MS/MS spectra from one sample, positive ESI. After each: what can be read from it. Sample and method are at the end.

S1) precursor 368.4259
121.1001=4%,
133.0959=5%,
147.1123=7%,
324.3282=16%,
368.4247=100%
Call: Ion formula probably C25H54N+. Observed at 11.1 min.

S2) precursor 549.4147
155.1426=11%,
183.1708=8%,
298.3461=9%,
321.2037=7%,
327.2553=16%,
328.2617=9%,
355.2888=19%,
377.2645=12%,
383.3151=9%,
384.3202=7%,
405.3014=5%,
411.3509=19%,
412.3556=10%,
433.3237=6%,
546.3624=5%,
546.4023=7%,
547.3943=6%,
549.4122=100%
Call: The ion is C31H58NaO6+. This scan alone may not settle the call. Observed at 11.2 min.

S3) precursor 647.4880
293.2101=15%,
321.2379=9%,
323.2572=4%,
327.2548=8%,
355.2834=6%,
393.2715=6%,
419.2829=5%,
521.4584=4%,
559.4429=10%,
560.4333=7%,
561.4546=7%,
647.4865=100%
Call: Ion formula probably C37H68NaO7+. Observed at 11.2 min.
Assigned peaks: 647.4865 = C37H68NaO7+ precursor; 561.4546 = C35H61O5+; 521.4584 = C33H61O4+; 327.2548 = C19H35O4+

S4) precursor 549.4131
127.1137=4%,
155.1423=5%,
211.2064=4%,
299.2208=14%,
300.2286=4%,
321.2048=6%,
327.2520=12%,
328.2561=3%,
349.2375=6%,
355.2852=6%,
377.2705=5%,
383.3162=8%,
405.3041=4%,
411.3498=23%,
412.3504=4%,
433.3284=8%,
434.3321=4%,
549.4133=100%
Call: The ion is C31H58NaO6+. Class: Glycerolipids. (p = 1.00). Observed at 11.2 min.
Assigned peaks: 549.4133 = C31H58NaO6+ precursor; 433.3284 = C25H46NaO4+; 383.3162 = C23H43O4+; 355.2852 = C21H39O4+; 321.2048 = C17H30NaO4+; 211.2064 = C14H27O+; 155.1423 = C10H19O+

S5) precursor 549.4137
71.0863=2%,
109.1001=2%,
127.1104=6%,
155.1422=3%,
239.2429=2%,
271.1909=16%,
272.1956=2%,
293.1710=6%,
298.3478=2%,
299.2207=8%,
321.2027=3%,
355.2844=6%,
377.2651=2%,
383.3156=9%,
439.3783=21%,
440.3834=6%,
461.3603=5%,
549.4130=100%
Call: Ion formula probably C31H58NaO6+. Observed at 11.3 min.
Assigned peaks: 549.4130 = C31H58NaO6+ precursor; 383.3156 = C23H43O4+; 377.2651 = C21H38NaO4+; 355.2844 = C21H39O4+; 321.2027 = C17H30NaO4+; 293.1710 = C15H26NaO4+; 271.1909 = C15H27O4+; 155.1422 = C10H19O+; 71.0863 = C5H11+

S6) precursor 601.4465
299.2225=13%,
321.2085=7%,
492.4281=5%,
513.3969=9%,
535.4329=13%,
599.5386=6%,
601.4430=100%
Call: Ion formula probably C35H62NaO6+. Observed at 11.4 min.
Assigned peaks: 601.4430 = C35H62NaO6+ precursor; 513.3969 = C33H53O4+; 492.4281 = C33H57NaO+•; 299.2225 = C17H31O4+

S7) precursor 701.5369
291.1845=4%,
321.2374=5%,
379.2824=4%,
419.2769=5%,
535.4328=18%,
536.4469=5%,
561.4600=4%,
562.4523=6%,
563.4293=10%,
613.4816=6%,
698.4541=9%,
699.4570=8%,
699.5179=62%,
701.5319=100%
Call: Ion formula probably C41H74NaO7+. This scan alone may not settle the call. Observed at 11.4 min.

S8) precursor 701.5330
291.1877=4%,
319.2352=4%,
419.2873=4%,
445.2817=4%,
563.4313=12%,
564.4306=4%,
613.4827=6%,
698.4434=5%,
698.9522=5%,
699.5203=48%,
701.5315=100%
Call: Ion formula probably C41H74NaO7+. This scan alone may not settle the call. Observed at 11.5 min.

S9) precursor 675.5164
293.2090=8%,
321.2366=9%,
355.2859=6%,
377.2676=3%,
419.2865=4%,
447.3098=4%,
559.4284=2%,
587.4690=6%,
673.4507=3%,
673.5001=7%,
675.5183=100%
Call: Ion formula probably C39H72NaO7+. (p = 0.66). Observed at 11.6 min.
Assigned peaks: 675.5183 = C39H72NaO7+ precursor; 587.4690 = C37H63O5+; 447.3098 = C25H44NaO5+; 355.2859 = C21H39O4+; 293.2090 = C16H30NaO3+

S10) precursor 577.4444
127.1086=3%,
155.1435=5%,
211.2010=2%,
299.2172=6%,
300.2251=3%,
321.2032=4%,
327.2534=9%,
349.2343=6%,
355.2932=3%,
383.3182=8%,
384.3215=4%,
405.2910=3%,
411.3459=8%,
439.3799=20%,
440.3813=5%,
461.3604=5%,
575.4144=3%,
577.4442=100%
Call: Ion formula probably C33H62NaO6+. Observed at 11.7 min.
Assigned peaks: 577.4442 = C33H62NaO6+ precursor; 461.3604 = C27H50NaO4+; 439.3799 = C27H51O4+; 349.2343 = C19H34NaO4+; 327.2534 = C19H35O4+; 321.2032 = C17H30NaO4+; 155.1435 = C10H19O+

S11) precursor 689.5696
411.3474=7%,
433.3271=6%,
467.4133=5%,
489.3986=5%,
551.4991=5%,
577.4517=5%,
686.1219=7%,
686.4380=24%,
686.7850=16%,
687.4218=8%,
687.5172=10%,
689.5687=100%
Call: Ion formula probably C41H78NaO6+. Observed at 11.7 min.

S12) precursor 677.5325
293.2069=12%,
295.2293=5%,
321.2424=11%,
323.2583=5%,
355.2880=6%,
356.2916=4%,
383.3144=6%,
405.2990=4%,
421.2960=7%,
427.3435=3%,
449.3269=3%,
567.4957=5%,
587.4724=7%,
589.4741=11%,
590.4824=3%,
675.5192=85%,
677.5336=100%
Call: Ion formula probably C39H74NaO7+. Observed at 11.7 min.

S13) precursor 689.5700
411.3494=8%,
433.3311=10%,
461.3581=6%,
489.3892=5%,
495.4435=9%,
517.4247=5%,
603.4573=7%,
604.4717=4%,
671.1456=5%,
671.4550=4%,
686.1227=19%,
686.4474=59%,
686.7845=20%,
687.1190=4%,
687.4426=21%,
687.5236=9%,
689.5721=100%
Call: The ion is C41H78NaO6+. Much of the strong signal is not assigned to this ion. Observed at 11.7 min.

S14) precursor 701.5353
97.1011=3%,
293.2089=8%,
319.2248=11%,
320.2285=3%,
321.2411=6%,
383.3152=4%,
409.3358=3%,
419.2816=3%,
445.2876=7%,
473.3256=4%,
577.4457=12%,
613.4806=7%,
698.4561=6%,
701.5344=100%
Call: Ion formula probably C41H74NaO7+. Observed at 11.7 min.
Assigned peaks: 701.5344 = C41H74NaO7+ precursor; 473.3256 = C27H46NaO5+; 419.2816 = C25H39O5+; 319.2248 = C18H32NaO3+; 293.2089 = C16H30NaO3+; 97.1011 = C7H13+

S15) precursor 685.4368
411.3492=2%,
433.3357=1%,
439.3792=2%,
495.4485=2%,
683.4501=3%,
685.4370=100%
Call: The ion is C42H63NaO4P+. Another ion of the same compound would help confirm this. Observed at 11.7 min.

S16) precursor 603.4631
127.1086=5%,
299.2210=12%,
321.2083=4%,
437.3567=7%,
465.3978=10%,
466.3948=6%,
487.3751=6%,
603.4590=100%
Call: Ion formula probably C35H64NaO6+. This scan alone may not settle the call. Observed at 11.8 min.

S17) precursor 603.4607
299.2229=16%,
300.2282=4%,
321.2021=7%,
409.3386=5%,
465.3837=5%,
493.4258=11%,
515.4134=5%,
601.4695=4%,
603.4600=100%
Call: Ion formula probably C35H64NaO6+. Observed at 11.8 min.
Assigned peaks: 603.4600 = C35H64NaO6+ precursor; 493.4258 = C31H57O4+; 321.2021 = C17H30NaO4+; 299.2229 = C17H31O4+

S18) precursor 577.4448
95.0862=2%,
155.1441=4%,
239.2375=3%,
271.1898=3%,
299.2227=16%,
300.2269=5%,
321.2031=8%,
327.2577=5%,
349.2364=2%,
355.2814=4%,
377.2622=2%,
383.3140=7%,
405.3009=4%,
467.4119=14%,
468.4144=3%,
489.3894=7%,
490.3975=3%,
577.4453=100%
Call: Ion formula probably C33H62NaO6+. Observed at 11.8 min.
Assigned peaks: 577.4453 = C33H62NaO6+ precursor; 489.3894 = C29H54NaO4+; 467.4119 = C29H55O4+; 355.2814 = C19H40NaO4+; 349.2364 = C19H34NaO4+; 321.2031 = C17H30NaO4+; 299.2227 = C17H31O4+; 271.1898 = C15H27O4+; 239.2375 = C16H31O+; 155.1441 = C10H19O+; 95.0862 = C7H11+

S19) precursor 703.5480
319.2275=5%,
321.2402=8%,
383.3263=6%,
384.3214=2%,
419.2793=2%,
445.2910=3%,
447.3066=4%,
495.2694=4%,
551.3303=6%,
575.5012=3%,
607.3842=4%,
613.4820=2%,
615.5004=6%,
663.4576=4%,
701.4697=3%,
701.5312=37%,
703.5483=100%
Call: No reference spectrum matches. Candidate ion formulas, none certain: C38H75N2O9+, score 0.24. Observed at 11.9 min.

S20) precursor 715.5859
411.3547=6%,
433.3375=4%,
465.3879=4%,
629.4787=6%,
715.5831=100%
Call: The ion is C43H80NaO6+. This scan alone may not settle the call. Observed at 11.9 min.

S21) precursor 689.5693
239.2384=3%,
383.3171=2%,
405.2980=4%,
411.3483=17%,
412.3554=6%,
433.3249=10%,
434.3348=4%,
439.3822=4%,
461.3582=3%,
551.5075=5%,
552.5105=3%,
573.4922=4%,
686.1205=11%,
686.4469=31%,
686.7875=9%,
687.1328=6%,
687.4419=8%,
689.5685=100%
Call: The ion is C41H78NaO6+. This scan alone may not settle the call. Observed at 11.9 min.

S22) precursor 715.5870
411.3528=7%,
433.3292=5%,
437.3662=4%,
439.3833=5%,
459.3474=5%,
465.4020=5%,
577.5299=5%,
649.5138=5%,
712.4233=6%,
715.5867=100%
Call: The ion is C43H80NaO6+. This scan alone may not settle the call. Observed at 11.9 min.

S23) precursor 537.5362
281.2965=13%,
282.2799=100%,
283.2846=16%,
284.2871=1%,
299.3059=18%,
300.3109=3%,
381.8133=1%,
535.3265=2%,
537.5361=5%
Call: Tentatively N-[2-(hexadecanoylamino)ethyl]hexadecanamide, CCCCCCCCCCCCCCCC(=O)NCCNC(=O)CCCCCCCCCCCCCCC or a related isomer (C34H68N2O2, [M+H]+). Class: Fatty Acyls. (p = 0.68). Observed at 12.0 min.
Assigned peaks: 537.5361 = C34H69N2O2+ precursor; 299.3059 = C18H39N2O+; 282.2799 = C18H36NO+; 281.2965 = C18H37N2+
Possible structures for C34H68N2O2 [M+H]+ (probability): 68% N-[2-(hexadecanoylamino)ethyl]hexadecanamide, CCCCCCCCCCCCCCCC(=O)NCCNC(=O)CCCCCCCCCCCCCCC; 32% not listed

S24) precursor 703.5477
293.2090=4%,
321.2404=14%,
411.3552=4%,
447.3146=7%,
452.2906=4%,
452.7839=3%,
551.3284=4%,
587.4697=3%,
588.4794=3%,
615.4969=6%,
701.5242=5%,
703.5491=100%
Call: Ion formula probably C41H76NaO7+. Observed at 12.1 min.

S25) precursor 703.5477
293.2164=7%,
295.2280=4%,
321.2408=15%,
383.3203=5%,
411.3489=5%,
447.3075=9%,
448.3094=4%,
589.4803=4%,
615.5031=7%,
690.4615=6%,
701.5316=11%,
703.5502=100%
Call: Ion formula probably C41H76NaO7+. Observed at 12.2 min.

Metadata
Source given for the study: food metagenome
Instrument: maXis
Preparation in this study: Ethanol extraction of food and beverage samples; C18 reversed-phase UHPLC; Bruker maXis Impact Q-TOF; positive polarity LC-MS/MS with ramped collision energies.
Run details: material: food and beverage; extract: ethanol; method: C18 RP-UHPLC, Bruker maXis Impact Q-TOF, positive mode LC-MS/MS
Data set: Global Foodomics dataset 3500
